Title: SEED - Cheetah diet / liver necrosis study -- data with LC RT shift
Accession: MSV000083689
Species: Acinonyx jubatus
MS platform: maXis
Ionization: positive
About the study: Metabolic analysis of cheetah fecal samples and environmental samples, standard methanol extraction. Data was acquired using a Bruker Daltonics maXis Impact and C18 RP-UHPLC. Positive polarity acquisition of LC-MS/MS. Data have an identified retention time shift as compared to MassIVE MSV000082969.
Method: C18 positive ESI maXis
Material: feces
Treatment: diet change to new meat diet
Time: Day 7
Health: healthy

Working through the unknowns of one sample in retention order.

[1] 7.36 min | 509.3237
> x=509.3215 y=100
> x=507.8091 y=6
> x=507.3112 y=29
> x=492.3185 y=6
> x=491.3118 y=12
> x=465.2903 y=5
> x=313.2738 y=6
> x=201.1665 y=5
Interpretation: Composition C30H46NaO5+; not identified further. Another ion of the same compound would help confirm this.

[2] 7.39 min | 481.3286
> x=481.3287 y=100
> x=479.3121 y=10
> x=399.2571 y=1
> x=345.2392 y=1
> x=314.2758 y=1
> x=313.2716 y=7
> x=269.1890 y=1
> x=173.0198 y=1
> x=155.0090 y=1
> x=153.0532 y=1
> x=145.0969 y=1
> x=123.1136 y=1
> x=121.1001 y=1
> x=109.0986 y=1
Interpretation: Composition C29H46NaO4+; not identified further. Another ion of the same compound would help confirm this.

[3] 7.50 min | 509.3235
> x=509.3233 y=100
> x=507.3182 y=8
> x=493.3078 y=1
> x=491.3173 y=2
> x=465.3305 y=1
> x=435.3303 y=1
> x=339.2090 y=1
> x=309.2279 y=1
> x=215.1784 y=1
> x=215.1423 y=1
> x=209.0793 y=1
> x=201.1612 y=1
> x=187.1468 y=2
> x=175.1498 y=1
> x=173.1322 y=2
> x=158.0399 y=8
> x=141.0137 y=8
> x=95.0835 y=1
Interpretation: Tentative composition C30H46NaO5+.

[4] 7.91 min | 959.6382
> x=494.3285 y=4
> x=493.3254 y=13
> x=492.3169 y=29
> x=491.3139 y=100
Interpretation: Tentative composition C60H88NaO8+. Estimated probability 0.81.

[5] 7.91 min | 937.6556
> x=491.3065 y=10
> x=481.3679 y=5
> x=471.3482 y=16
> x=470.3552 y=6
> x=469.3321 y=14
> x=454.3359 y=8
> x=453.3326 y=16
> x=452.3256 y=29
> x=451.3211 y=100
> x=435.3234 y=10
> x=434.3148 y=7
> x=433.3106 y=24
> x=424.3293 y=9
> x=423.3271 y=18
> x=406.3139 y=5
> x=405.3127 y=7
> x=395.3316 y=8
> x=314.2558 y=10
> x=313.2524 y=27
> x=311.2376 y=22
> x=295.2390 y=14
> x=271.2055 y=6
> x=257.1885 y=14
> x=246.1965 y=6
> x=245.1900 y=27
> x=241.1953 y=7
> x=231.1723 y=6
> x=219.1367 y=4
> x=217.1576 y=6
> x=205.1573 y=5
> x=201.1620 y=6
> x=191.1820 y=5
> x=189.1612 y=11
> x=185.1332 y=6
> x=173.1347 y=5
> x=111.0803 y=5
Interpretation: Tentative composition C60H89O8+. Estimated probability 0.69.
Peaks:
  111.0803 = C7H11O+
  205.1573 = C14H21O+
  217.1576 = C15H21O+
  219.1367 = C14H19O2+
  241.1953 = C18H25+
  245.1900 = C17H25O+
  257.1885 = C18H25O+
  271.2055 = C19H27O+
  313.2524 = C22H33O+
  433.3106 = C30H41O2+
  435.3234 = C30H43O2+
  451.3211 = C30H43O3+
  481.3679 = C32H49O3+

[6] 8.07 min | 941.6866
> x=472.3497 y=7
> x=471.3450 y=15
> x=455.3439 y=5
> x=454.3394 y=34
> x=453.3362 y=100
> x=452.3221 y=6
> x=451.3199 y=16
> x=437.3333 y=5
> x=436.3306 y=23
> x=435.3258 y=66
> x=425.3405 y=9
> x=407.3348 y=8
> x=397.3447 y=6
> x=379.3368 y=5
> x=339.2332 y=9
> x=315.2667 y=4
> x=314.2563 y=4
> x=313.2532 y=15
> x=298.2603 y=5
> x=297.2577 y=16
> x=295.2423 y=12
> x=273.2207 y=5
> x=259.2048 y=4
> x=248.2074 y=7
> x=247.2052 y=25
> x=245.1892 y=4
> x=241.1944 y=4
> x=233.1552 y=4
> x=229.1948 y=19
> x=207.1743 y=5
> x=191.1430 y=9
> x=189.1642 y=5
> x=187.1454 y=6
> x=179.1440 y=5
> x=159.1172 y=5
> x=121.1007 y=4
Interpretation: Tentative composition C60H93O8+. Estimated probability 0.89.
Peaks:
  159.1172 = C12H15+
  189.1642 = C14H21+
  191.1430 = C13H19O+
  207.1743 = C14H23O+
  229.1948 = C17H25+
  241.1944 = C18H25+
  245.1892 = C17H25O+
  247.2052 = C17H27O+
  259.2048 = C18H27O+
  273.2207 = C19H29O+
  295.2423 = C22H31+
  297.2577 = C22H33+
  315.2667 = C22H35O+
  397.3447 = C28H45O+
  407.3348 = C22H47O6+
  425.3405 = C29H45O2+
  435.3258 = C30H43O2+
  451.3199 = C30H43O3+
  453.3362 = C30H45O3+
  471.3450 = C30H47O4+

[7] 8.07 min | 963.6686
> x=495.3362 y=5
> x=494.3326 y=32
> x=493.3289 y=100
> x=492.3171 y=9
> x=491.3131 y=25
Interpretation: Tentative composition C60H92NaO8+. Another ion of the same compound would help confirm this. Estimated probability 0.87.

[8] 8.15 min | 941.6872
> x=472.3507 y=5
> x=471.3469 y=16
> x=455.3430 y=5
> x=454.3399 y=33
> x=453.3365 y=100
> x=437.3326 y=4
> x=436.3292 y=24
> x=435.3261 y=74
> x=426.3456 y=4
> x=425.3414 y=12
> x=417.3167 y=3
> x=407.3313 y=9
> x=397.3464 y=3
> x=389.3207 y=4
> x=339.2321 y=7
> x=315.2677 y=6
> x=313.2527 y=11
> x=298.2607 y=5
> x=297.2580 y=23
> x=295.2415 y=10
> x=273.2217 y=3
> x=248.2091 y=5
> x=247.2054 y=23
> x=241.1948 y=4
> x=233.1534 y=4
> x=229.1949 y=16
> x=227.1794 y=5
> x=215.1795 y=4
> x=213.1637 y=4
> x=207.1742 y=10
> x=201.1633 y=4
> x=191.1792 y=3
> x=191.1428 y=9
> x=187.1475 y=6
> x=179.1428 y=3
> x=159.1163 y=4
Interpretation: Tentative composition C60H93O8+. Estimated probability 0.89.
Peaks:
  159.1163 = C12H15+
  187.1475 = C14H19+
  191.1428 = C13H19O+
  201.1633 = C15H21+
  207.1742 = C14H23O+
  227.1794 = C17H23+
  229.1949 = C17H25+
  233.1534 = C15H21O2+
  247.2054 = C17H27O+
  295.2415 = C22H31+
  297.2580 = C22H33+
  313.2527 = C22H33O+
  315.2677 = C22H35O+
  339.2321 = C23H31O2+
  407.3313 = C29H43O+
  425.3414 = C29H45O2+
  435.3261 = C30H43O2+
  453.3365 = C30H45O3+
  471.3469 = C30H47O4+

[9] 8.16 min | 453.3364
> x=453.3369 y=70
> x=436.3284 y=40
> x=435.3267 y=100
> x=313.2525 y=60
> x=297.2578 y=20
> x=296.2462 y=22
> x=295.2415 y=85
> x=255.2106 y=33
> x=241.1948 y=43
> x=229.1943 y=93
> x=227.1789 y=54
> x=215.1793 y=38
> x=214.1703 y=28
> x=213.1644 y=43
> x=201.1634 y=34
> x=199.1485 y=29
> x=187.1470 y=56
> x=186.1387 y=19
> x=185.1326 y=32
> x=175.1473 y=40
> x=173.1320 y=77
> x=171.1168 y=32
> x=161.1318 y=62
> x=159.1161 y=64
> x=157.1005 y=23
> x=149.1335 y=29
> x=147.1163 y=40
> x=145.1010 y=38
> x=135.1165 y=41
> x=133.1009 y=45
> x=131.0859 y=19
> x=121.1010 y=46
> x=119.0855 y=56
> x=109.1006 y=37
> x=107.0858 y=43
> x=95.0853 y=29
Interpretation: Composition C30H45O3+; not identified further. Estimated probability 1.00.
Peaks:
  95.0853 = C7H11+
  107.0858 = C8H11+
  109.1006 = C8H13+
  119.0855 = C9H11+
  121.1010 = C9H13+
  131.0859 = C10H11+
  133.1009 = C10H13+
  135.1165 = C10H15+
  145.1010 = C11H13+
  147.1163 = C11H15+
  157.1005 = C12H13+
  159.1161 = C12H15+
  161.1318 = C12H17+
  171.1168 = C13H15+
  173.1320 = C13H17+
  175.1473 = C13H19+
  185.1326 = C14H17+
  187.1470 = C14H19+
  199.1485 = C15H19+
  201.1634 = C15H21+
  214.1703 = C16H22+•
  215.1793 = C16H23+
  227.1789 = C17H23+
  229.1943 = C17H25+
  241.1948 = C18H25+
  255.2106 = C19H27+ (C11H18O3 lost)
  295.2415 = C22H31+ (C8H14O3 lost)
  297.2578 = C22H33+ (C8H12O3 lost)
  313.2525 = C22H33O+ (C8H12O2 lost)
  453.3369 = C30H45O3+ precursor

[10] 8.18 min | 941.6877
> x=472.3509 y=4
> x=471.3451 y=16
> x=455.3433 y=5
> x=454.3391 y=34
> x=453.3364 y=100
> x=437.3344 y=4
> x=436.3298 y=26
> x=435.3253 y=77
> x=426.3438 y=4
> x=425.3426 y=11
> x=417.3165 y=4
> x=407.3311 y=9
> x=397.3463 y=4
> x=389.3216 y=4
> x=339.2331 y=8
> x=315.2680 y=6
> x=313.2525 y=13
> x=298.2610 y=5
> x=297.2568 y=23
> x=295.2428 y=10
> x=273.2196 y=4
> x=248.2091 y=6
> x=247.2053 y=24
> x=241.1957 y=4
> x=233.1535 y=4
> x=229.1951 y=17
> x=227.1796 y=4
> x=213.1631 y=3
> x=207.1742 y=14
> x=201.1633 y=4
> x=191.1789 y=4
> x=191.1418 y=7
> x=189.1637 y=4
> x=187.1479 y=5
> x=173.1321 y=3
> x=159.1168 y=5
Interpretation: Tentative composition C60H93O8+. Estimated probability 0.89.
Peaks:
  159.1168 = C12H15+
  187.1479 = C14H19+
  191.1418 = C13H19O+
  207.1742 = C14H23O+
  227.1796 = C17H23+
  229.1951 = C17H25+
  247.2053 = C17H27O+
  297.2568 = C22H33+
  313.2525 = C22H33O+
  315.2680 = C22H35O+
  397.3463 = C28H45O+
  407.3311 = C29H43O+
  435.3253 = C30H43O2+
  453.3364 = C30H45O3+
  471.3451 = C30H47O4+

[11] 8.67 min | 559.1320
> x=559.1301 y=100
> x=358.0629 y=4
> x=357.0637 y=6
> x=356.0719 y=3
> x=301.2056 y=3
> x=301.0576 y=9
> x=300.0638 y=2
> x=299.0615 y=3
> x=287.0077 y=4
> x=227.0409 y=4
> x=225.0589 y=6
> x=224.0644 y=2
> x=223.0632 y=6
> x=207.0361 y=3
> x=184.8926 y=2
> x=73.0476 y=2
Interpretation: Likely siloxane background ion. This scan alone may not settle the call. Estimated probability 0.93.

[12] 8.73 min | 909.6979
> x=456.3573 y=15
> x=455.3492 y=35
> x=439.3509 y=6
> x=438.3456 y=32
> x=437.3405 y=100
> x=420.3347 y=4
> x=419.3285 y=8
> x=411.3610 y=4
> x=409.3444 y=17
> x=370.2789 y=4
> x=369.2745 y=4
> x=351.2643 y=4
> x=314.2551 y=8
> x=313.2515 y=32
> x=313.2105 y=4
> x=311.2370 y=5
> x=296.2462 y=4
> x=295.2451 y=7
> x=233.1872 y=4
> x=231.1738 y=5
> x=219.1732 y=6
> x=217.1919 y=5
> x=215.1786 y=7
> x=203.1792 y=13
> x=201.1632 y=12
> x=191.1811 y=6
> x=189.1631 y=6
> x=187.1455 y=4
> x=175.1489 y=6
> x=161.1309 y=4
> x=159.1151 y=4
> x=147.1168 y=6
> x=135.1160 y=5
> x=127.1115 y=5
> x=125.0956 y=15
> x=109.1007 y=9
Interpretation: Tentative composition C60H93O6+. Estimated probability 0.72.
Peaks:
  109.1007 = C8H13+
  125.0956 = C8H13O+
  127.1115 = C8H15O+
  135.1160 = C10H15+
  147.1168 = C11H15+
  189.1631 = C14H21+
  201.1632 = C15H21+
  203.1792 = C15H23+
  215.1786 = C16H23+
  219.1732 = C15H23O+
  231.1738 = C16H23O+
  311.2370 = C22H31O+
  313.2515 = C22H33O+
  409.3444 = C29H45O+
  411.3610 = C29H47O+
  419.3285 = C30H43O+
  437.3405 = C30H45O2+
  456.3573 = C30H48O3+•

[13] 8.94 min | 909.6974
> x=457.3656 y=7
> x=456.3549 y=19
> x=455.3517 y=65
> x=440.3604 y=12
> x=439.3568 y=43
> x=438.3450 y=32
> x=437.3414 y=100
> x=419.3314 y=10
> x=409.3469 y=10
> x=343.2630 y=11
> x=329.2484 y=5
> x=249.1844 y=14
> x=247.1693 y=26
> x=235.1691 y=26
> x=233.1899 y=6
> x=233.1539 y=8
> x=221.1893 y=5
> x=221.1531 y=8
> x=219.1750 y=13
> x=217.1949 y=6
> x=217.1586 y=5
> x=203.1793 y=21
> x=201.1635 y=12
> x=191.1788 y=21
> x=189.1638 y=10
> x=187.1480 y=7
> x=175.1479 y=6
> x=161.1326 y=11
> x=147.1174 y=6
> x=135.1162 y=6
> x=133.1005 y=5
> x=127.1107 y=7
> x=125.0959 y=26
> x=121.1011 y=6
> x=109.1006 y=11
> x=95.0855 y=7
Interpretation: Tentative composition C60H93O6+. Estimated probability 0.72.
Peaks:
  95.0855 = C7H11+
  109.1006 = C8H13+
  121.1011 = C9H13+
  125.0959 = C8H13O+
  127.1107 = C8H15O+
  133.1005 = C10H13+
  135.1162 = C10H15+
  147.1174 = C11H15+
  161.1326 = C12H17+
  175.1479 = C13H19+
  187.1480 = C14H19+
  189.1638 = C14H21+
  191.1788 = C14H23+
  201.1635 = C15H21+
  203.1793 = C15H23+
  217.1586 = C15H21O+
  217.1949 = C16H25+
  221.1531 = C14H21O2+
  221.1893 = C15H25O+
  233.1539 = C15H21O2+
  233.1899 = C16H25O+
  235.1691 = C15H23O2+
  247.1693 = C16H23O2+
  249.1844 = C16H25O2+
  343.2630 = C23H35O2+
  409.3469 = C29H45O+
  419.3314 = C30H43O+
  437.3414 = C30H45O2+
  439.3568 = C30H47O2+
  455.3517 = C30H47O3+
  457.3656 = C30H49O3+

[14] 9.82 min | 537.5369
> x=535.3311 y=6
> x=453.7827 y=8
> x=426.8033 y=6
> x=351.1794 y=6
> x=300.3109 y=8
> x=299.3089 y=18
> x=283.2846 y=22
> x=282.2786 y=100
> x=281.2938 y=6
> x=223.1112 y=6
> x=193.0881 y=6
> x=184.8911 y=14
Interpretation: Tentatively N-[2-(hexadecanoylamino)ethyl]hexadecanamide, CCCCCCCCCCCCCCCC(=O)NCCNC(=O)CCCCCCCCCCCCCCC or a related isomer (C34H68N2O2, [M+H]+). This scan alone may not settle the call. Estimated probability 0.57.
Peaks:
  281.2938 = C18H37N2+
  282.2786 = C18H36NO+
Candidates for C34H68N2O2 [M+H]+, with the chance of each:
  N-[2-(hexadecanoylamino)ethyl]hexadecanamide, CCCCCCCCCCCCCCCC(=O)NCCNC(=O)CCCCCCCCCCCCCCC: 0.57
  other: 0.43

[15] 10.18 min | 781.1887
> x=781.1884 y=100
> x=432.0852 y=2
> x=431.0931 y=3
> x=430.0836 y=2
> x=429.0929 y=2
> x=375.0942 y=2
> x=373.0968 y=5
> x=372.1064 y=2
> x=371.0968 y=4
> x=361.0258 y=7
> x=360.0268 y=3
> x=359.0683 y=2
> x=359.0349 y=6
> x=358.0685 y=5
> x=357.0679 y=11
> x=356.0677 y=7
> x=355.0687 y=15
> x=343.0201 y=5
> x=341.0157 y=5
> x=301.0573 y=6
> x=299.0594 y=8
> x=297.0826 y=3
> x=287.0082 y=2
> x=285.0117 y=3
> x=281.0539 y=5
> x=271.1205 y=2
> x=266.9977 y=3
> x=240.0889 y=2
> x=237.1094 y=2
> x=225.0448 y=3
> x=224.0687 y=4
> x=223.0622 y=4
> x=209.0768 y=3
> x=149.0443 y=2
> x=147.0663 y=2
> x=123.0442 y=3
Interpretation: Fragments with one fitting formula: 149.0443 C5H9O5+, 147.0663 C7H7N4+, 123.0442 C7H7O2+. No formula scored well. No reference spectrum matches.

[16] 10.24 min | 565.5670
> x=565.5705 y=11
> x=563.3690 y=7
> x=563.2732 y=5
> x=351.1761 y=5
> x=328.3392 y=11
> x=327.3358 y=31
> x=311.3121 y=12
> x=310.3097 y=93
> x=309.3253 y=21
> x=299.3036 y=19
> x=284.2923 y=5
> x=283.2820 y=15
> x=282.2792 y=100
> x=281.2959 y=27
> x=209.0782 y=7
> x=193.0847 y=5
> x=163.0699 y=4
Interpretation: [M+H]+ of C36H72N2O2; probably N-[2-(hexadecanoylamino)ethyl]octadecanamide, CCCCCCCCCCCCCCCCCC(=O)NCCNC(=O)CCCCCCCCCCCCCCC or a near isomer. Estimated probability 0.73.
Peaks:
  282.2792 = C18H36NO+
  309.3253 = C20H41N2+
  310.3097 = C20H40NO+
  327.3358 = C20H43N2O+
  565.5705 = C36H73N2O2+ precursor
Candidates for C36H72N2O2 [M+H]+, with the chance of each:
  N-[2-(hexadecanoylamino)ethyl]octadecanamide, CCCCCCCCCCCCCCCCCC(=O)NCCNC(=O)CCCCCCCCCCCCCCC: 0.73
  other: 0.27
